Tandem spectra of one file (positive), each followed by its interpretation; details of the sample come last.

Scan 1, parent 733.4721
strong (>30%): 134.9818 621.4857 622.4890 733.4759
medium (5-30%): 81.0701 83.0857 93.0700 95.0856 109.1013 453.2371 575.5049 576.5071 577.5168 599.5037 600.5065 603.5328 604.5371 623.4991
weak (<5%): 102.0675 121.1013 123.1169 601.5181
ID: Fragments with one fitting formula: 109.1013 C8H13+, 95.0856 C7H11+, 93.0700 C7H9+, 83.0857 C6H11+, 81.0701 C6H9+. Observed at 6.6 min.

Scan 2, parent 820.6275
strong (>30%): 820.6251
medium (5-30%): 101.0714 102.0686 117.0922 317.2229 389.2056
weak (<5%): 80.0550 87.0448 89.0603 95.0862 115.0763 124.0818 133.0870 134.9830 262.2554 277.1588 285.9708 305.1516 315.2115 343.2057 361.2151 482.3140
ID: Composition C46H87NNaO9+; not identified further. This ion alone may not settle the call. Observed at 6.7 min.

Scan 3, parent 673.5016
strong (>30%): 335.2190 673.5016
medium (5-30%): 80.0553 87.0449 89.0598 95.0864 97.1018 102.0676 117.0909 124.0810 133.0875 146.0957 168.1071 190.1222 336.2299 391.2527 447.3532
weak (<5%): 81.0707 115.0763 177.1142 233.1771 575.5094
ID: Tentative composition C39H70NaO7+. This ion alone may not settle the call. Observed at 6.5 min.
Annotated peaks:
81.0707 C6H9+
87.0449 C4H7O2+
95.0864 C7H11+
97.1018 C7H13+
115.0763 C6H11O2+
117.0909 C6H13O2+
335.2190 C18H32NaO4+
336.2299 C20H32O4+•
673.5016 C39H70NaO7+ precursor

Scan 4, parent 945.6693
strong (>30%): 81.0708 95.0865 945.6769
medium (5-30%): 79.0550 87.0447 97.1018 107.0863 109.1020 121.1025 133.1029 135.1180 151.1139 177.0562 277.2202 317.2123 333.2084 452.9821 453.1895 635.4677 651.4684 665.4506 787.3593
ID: Fragments with one fitting formula: 97.1018 C7H13+, 87.0447 C4H7O2+. Observed at 6.6 min.

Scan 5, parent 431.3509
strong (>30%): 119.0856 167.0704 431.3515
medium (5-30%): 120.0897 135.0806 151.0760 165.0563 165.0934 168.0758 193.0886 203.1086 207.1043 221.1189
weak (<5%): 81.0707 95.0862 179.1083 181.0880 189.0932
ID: Tentative composition C28H47O3+. A better scan would help confirm this. Observed at 6.6 min.
Structure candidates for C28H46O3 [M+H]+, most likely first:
CC(=CCC1=C(O)C(C)=C(C)C(=O)C1=O)CCCC(C)CCCC(C)CCCC(C)C (9%)
CC1=C(C)C2=C(CCC(C)(CCCC(C)CCCC(C)CCCC(C)C)O2)C(=O)C1=O (8%)
other (83%)
Annotated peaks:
81.0707 C6H9+
95.0862 C7H11+
119.0856 C9H11+
135.0806 C9H11O+
151.0760 C9H11O2+
167.0704 C9H11O3+
431.3515 C28H47O3+ precursor

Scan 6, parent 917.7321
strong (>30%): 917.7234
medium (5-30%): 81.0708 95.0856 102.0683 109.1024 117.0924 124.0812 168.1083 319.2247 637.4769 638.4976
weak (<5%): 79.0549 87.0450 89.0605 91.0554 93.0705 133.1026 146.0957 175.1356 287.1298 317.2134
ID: Fragments with one fitting formula: 95.0856 C7H11+, 93.0705 C7H9+. Observed at 6.6 min.

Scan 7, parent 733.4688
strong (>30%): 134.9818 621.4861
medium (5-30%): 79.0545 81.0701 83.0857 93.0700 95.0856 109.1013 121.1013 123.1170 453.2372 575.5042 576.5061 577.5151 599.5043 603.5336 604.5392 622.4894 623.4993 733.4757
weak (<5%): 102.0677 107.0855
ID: Fragments with one fitting formula: 123.1170 C9H15+, 121.1013 C9H13+, 109.1013 C8H13+, 95.0856 C7H11+, 93.0700 C7H9+, 83.0857 C6H11+, 81.0701 C6H9+, 79.0545 C6H7+. Observed at 6.5 min.

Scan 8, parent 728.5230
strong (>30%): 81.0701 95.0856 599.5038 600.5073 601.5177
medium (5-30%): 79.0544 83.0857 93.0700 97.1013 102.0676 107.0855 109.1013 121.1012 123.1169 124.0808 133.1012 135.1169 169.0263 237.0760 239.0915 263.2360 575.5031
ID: Tentative composition C40H75NO8P+. Observed at 6.6 min.
Annotated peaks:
79.0544 C6H7+
81.0701 C6H9+
83.0857 C6H11+
93.0700 C7H9+
95.0856 C7H11+
97.1013 C7H13+
107.0855 C8H11+
109.1013 C8H13+
121.1012 C9H13+
123.1169 C9H15+
133.1012 C10H13+
135.1169 C10H15+
169.0263 C4H10O5P+
237.0760 C12H13O5+
239.0915 C12H15O5+
575.5031 C37H67O4+
599.5038 C39H67O4+
601.5177 C39H69O4+

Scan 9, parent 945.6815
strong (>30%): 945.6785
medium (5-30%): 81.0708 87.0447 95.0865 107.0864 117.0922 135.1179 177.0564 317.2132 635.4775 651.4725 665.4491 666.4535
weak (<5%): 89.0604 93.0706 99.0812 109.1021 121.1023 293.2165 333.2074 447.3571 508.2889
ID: Fragments with one fitting formula: 87.0447 C4H7O2+. Observed at 6.5 min.

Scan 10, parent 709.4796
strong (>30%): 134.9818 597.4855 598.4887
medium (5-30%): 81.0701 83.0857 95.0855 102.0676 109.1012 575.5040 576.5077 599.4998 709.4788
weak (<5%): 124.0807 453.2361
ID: Tentatively CCCCCC=CCC=CCCCCCCCCCC(=O)OC(COC(=O)CCCCCCCCCCCCC)COP(=O)(O)OC or a related isomer (C38H71O8P, [M+Na]+). Class: Glycerophospholipids. Observed at 6.7 min.
Structure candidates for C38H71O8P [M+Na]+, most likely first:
CCCCCC=CCC=CCCCCCCCC(=O)OC(COC(=O)CCCCCCCCCCCCCCC)COP(=O)(O)OC (21%)
CCCC=CCC=CCCCCCCCC(=O)OC(COC(=O)CCCCCCCCCCCCCCCCC)COP(=O)(O)OC (4%)
CCCCCC=CCC=CCCCCCCCCCC(=O)OC(COC(=O)CCCCCCCCCCCCC)COP(=O)(O)OC (3%)
CCCCCCC=CCC=CCCCCCCCC(=O)OC(COC(=O)CCCCCCCCCCCCCC)COP(=O)(O)OC (3%)
other (69%)
Annotated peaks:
81.0701 C6H9+
83.0857 C6H11+
95.0855 C7H11+
109.1012 C8H13+
134.9818 CH5NaO4P+
575.5040 C37H67O4+
599.4998 C37H68NaO4+
709.4788 C38H71NaO8P+ precursor

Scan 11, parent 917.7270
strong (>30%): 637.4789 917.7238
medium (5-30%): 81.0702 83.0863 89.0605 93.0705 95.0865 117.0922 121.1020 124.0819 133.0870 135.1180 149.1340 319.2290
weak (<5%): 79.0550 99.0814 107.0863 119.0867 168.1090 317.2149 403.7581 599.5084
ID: Fragments with one fitting formula: 81.0702 C6H9+. Observed at 6.7 min.

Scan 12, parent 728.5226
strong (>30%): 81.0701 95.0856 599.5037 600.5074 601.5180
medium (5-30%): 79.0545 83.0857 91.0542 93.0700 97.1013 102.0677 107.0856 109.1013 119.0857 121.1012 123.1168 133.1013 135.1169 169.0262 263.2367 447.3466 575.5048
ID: Tentative composition C40H75NO8P+. Observed at 6.7 min.
Annotated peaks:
79.0545 C6H7+
81.0701 C6H9+
83.0857 C6H11+
91.0542 C7H7+
93.0700 C7H9+
95.0856 C7H11+
97.1013 C7H13+
107.0856 C8H11+
109.1013 C8H13+
119.0857 C9H11+
121.1012 C9H13+
123.1168 C9H15+
133.1013 C10H13+
135.1169 C10H15+
169.0262 C4H10O5P+
263.2367 C18H31O+
447.3466 C28H47O4+
575.5048 C37H67O4+
599.5037 C39H67O4+
601.5180 C39H69O4+

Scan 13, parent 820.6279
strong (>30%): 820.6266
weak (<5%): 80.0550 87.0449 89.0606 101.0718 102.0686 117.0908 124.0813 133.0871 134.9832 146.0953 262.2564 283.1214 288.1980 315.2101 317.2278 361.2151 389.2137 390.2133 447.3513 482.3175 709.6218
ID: Likely the lipid HexCer 40:2;O3 (C46H87NO9, [M+Na]+). This ion alone may not settle the call. Observed at 6.6 min.
Annotated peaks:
87.0449 C4H7O2+
117.0908 C6H13O2+
283.1214 C17H17NO3+•
315.2101 C24H27+
390.2133 C18H32NO8+
447.3513 C31H45NO+•
820.6266 C46H87NNaO9+ precursor

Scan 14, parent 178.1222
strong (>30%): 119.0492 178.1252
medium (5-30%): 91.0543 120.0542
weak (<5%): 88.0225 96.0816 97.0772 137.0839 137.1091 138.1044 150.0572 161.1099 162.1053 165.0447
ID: Neutral losses: C3H9N to 119.0492. Fragments with one fitting formula: 91.0543 C7H7+. Commonly read as 91.0543 (benzyl or tropylium), though other structures fit. Formula candidates: C11H16NO+ (score 0.22, explains 41%). Observed at 6.6 min.

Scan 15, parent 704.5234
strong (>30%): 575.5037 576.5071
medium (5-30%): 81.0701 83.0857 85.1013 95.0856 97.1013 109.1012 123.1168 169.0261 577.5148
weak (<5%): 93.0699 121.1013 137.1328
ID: Likely formula C38H71O8P ([M+NH4]+, ion C38H75NO8P+). Class: Glycerophospholipids. Observed at 6.5 min.
Structure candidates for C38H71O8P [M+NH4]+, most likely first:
CCCCCC=CCC=CCCCCCCCC(=O)OC(COC(=O)CCCCCCCCCCCCCCC)COP(=O)(O)OC (30%)
CCCCCC=CCC=CCCCCCCCC(=O)OCC(COP(=O)(O)OC)OC(=O)CCCCCCCCCCCCCCC (in silico) (4%)
other (66%)
Annotated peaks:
81.0701 C6H9+
83.0857 C6H11+
85.1013 C6H13+
93.0699 C7H9+
95.0856 C7H11+
97.1013 C7H13+
109.1012 C8H13+
121.1013 C9H13+
123.1168 C9H15+
137.1328 C10H17+
169.0261 C4H10O5P+
575.5037 C37H67O4+

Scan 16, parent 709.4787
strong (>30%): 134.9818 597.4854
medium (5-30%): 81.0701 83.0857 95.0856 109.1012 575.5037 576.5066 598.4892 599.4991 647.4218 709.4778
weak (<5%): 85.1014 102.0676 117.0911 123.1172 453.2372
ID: Tentatively CCCCCC=CCC=CCCCCCCCCCC(=O)OC(COC(=O)CCCCCCCCCCCCC)COP(=O)(O)OC or a related isomer (C38H71O8P, [M+Na]+). Class: Glycerophospholipids. Observed at 6.6 min.
Structure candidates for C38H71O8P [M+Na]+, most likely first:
CCCCCC=CCC=CCCCCCCCC(=O)OC(COC(=O)CCCCCCCCCCCCCCC)COP(=O)(O)OC (21%)
CCCC=CCC=CCCCCCCCC(=O)OC(COC(=O)CCCCCCCCCCCCCCCCC)COP(=O)(O)OC (4%)
CCCCCC=CCC=CCCCCCCCCCC(=O)OC(COC(=O)CCCCCCCCCCCCC)COP(=O)(O)OC (3%)
CCCCCCC=CCC=CCCCCCCCC(=O)OC(COC(=O)CCCCCCCCCCCCCC)COP(=O)(O)OC (3%)
other (69%)
Annotated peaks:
81.0701 C6H9+
83.0857 C6H11+
85.1014 C6H13+
95.0856 C7H11+
109.1012 C8H13+
117.0911 C6H13O2+
123.1172 C9H15+
134.9818 CH5NaO4P+
453.2372 C22H39NaO6P+
575.5037 C37H67O4+
709.4778 C38H71NaO8P+ precursor

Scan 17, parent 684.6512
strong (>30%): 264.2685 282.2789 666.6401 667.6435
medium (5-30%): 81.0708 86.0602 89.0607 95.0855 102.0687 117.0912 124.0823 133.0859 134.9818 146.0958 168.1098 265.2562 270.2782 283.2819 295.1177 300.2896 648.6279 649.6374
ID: Likely formula C42H85NO5 ([M+H]+, ion C42H86NO5+). Class: Sphingolipids. Observed at 6.6 min.
Annotated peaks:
81.0708 C6H9+
86.0602 C4H8NO+
95.0855 C7H11+
117.0912 C6H13O2+
146.0958 C10H12N+
264.2685 C18H34N+
282.2789 C18H36NO+
300.2896 C18H38NO2+
648.6279 C42H82NO3+
666.6401 C42H84NO4+

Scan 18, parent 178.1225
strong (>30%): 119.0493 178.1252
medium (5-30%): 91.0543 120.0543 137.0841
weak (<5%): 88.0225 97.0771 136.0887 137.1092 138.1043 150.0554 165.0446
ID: Neutral losses: C3H9N to 119.0493. Formula candidates: C11H16NO+ (score 0.52, explains 50%). Top candidate: [M+H]+ of C11H15NO. Assuming C11H16NO+: peaks explained: 119.0493 C8H7O+, 91.0543 C7H7+. Observed at 6.5 min.

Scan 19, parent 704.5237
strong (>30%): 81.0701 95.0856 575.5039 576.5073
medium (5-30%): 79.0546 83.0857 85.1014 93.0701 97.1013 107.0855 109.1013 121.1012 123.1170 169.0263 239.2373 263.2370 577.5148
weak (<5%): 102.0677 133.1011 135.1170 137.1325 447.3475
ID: Likely formula C38H71O8P ([M+NH4]+, ion C38H75NO8P+). Class: Glycerophospholipids. Observed at 6.6 min.
Structure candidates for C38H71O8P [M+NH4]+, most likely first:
CCCCCC=CCC=CCCCCCCCC(=O)OC(COC(=O)CCCCCCCCCCCCCCC)COP(=O)(O)OC (30%)
CCCCCC=CCC=CCCCCCCCC(=O)OCC(COP(=O)(O)OC)OC(=O)CCCCCCCCCCCCCCC (in silico) (4%)
other (66%)
Annotated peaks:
79.0546 C6H7+
81.0701 C6H9+
83.0857 C6H11+
85.1014 C6H13+
93.0701 C7H9+
95.0856 C7H11+
97.1013 C7H13+
107.0855 C8H11+
109.1013 C8H13+
121.1012 C9H13+
123.1170 C9H15+
133.1011 C10H13+
135.1170 C10H15+
137.1325 C10H17+
169.0263 C4H10O5P+
239.2373 C16H31O+
263.2370 C18H31O+
575.5039 C37H67O4+

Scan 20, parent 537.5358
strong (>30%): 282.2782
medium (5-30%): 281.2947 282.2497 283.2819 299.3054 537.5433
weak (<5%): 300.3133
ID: Composition C34H69N2O2+; not identified further. Observed at 6.5 min.

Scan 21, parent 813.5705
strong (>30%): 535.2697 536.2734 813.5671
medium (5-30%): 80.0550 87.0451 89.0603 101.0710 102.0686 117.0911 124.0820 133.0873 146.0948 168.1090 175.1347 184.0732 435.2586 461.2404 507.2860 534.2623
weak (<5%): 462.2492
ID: Fragments with one fitting formula: 117.0911 C6H13O2+, 101.0710 C4H9N2O+, 89.0603 C4H9O2+. Observed at 6.5 min.

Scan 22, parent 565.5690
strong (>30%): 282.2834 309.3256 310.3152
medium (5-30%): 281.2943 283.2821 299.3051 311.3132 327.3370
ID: Composition C36H73N2O2+; not identified further. A better scan would help confirm this. Much of the strong signal is not assigned to this ion. Observed at 6.5 min.

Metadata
Species: Zea mays
Instrument: Q-Exactive
Preparation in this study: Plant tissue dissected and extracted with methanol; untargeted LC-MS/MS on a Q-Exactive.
Sample: extract: methanol; treatment: untreated control; material: corn plant tissue
Title: Corn-Bacillus Interaction V
